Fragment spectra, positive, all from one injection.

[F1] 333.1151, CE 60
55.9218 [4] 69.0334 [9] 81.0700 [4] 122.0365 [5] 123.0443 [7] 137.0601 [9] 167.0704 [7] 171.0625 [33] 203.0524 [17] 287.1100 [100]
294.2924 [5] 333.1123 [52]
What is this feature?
Mass differences fit CH2O2 to 287.1100, C6H10O5 to 171.0625. Tentative formulas, best first: C12H22NaO9+ (score 0.60, explains 82%). The first would be C12H22O9 as [M+Na]+. Under C12H22NaO9+: fragment formulas: 287.1100 C11H20NaO7+, 203.0524 C6H12NaO6+, 171.0625 C6H12NaO4+, 137.0601 C8H9O2+, 123.0443 C7H7O2+, 69.0334 C4H5O+. Retention 202 s.

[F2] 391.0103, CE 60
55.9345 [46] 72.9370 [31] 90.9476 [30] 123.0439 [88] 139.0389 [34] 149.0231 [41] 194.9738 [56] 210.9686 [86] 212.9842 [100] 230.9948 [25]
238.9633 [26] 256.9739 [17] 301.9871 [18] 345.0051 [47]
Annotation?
Likely inorganic or metal-containing ion. Retention 207 s.

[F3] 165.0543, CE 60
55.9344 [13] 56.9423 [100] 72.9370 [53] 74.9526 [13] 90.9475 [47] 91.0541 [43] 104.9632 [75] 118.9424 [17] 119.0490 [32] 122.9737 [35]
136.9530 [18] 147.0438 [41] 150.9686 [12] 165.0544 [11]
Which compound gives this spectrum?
Mass differences fit H2O to 147.0438, CH2O2 to 119.0490, C2H2O3 to 91.0541. Ion formula probably C9H9O3+. Some main peaks are unassigned, so the spectrum may be mixed. The spectrum may be mixed. Retention 208 s.

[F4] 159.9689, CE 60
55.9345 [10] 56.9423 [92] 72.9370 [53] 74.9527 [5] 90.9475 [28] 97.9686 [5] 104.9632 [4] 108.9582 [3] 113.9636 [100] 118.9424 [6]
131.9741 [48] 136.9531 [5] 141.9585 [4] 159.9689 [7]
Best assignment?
Likely inorganic or metal-containing ion. Retention 213 s.

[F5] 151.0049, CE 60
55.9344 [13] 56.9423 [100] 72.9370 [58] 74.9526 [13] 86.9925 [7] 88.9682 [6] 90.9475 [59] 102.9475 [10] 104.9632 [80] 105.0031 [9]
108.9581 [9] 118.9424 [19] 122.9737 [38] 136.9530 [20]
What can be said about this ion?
Likely inorganic or metal-containing ion. The spectrum may be mixed. Retention 215 s.

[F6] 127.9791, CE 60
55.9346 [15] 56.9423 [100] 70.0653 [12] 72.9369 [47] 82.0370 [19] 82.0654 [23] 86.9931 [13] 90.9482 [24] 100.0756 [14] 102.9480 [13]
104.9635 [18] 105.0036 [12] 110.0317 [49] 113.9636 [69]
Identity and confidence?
Not annotated. Retention 222 s.

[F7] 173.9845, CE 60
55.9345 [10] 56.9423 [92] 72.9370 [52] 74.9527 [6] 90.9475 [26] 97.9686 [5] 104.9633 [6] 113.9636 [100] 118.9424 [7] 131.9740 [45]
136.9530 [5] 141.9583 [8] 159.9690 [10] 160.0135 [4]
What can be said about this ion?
Likely inorganic or metal-containing ion. Retention 225 s.

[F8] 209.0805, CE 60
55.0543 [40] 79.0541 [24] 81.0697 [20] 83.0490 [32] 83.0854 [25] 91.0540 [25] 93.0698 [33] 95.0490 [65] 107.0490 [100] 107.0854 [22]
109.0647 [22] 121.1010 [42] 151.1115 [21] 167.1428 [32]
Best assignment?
Main product ions: 121.1010 C9H13+, 107.0490 C7H7O+, 95.0490 C6H7O+. C11H13O4+; most likely C11H12O4 as [M+H]+. No structure assigned. The spectrum may be mixed. Retention 226 s.

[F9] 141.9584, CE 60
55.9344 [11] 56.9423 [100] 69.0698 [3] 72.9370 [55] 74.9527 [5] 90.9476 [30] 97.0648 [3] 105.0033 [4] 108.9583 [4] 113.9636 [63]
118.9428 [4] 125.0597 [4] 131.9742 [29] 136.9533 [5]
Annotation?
Likely inorganic or metal-containing ion. Retention 233 s.

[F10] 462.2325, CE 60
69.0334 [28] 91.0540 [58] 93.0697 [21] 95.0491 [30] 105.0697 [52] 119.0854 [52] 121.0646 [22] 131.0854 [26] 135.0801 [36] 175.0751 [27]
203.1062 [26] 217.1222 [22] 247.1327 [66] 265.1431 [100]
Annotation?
C21H36NO10+; most likely C21H32O10 as [M+NH4]+. No structure assigned. A better scan would help confirm this. Retention 238 s.

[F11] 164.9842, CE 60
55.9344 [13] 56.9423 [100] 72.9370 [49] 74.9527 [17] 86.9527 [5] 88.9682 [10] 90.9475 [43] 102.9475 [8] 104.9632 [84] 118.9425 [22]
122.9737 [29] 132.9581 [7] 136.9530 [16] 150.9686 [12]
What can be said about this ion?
Likely inorganic or metal-containing ion. Retention 241 s.

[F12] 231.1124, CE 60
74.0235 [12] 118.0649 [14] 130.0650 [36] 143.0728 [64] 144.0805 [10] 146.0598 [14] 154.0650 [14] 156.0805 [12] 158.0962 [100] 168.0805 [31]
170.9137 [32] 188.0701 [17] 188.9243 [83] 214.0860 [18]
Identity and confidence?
Mass differences fit NH3 to 214.0860, C2H5NO2 to 156.0805. [M+H]+ of C13H14N2O2; best candidate, uncertain: Tetrahydroharman-3-carboxylic acid, CC1NC(C(=O)O)Cc2c1[nH]c1ccccc21. Class: Harmala alkaloids. Retention 243 s.
Ranked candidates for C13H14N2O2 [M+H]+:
Tetrahydroharman-3-carboxylic acid, CC1NC(C(=O)O)Cc2c1[nH]c1ccccc21, p=69%
CC1c2c([nH]c3ccccc23)CNC1C(=O)O, p=4%
other, p=27%

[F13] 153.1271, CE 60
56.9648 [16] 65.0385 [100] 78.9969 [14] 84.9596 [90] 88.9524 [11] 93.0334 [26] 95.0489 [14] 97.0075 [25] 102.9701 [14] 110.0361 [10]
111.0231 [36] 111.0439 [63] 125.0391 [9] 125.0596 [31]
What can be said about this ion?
Ion formula C10H17O+; adduct and structure open. Some main peaks are unassigned, so the spectrum may be mixed. The spectrum may be mixed. Retention 264 s.

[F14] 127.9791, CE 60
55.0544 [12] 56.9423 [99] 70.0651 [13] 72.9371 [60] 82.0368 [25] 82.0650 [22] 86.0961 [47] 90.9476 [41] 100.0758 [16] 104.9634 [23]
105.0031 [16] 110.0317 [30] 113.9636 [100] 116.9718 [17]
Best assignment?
No confident match or formula. Retention 267 s.

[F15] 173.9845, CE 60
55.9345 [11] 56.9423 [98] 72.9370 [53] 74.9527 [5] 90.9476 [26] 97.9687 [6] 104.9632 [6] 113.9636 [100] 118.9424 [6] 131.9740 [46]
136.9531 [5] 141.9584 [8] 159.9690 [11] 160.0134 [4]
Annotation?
Likely inorganic or metal-containing ion. Retention 270 s.

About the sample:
Instrument: Thermo Q Exactive Orbitrap
Study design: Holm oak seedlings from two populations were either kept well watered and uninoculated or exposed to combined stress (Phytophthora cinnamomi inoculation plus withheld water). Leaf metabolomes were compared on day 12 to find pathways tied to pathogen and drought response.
Sample metadata: run type: pooled QC; method: positive mode; chromatography: Reversed phase; ACQUITY UPLC BEH C18 (100 x 2.1mm,1.7um); material: Plant
Dataset: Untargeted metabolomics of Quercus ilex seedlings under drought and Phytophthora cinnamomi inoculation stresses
